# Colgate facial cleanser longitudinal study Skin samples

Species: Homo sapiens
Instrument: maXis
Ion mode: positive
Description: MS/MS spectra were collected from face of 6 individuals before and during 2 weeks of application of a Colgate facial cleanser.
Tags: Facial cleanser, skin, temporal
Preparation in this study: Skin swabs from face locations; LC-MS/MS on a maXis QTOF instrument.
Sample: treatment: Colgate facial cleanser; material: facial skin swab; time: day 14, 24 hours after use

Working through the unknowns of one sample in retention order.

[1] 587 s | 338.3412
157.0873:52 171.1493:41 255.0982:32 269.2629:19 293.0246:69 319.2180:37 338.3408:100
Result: Composition C22H44NO+; not identified further. This scan alone may not settle the call.

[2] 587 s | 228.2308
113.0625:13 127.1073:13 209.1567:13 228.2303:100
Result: Composition C14H30NO+; not identified further. This scan alone may not settle the call.

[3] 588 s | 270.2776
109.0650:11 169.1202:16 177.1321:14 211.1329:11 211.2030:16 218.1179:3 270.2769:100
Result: Ion formula probably C17H36NO+. This scan alone may not settle the call.

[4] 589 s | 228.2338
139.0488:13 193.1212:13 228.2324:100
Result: Ion formula probably C14H30NO+. This scan alone may not settle the call.

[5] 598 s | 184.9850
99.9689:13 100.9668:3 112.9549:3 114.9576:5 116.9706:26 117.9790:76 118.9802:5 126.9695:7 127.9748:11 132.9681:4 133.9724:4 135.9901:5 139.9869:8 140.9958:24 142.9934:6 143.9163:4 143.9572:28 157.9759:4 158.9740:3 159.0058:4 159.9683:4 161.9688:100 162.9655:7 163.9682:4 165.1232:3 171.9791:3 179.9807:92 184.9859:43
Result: Reads as inorganic or metal-containing ion.

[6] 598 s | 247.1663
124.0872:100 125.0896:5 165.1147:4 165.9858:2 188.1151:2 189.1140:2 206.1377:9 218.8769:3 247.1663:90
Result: Composition C12H19N6+; not identified further. This scan alone may not settle the call.
Peak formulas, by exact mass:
  124.0872: C6H10N3+
  247.1663: precursor
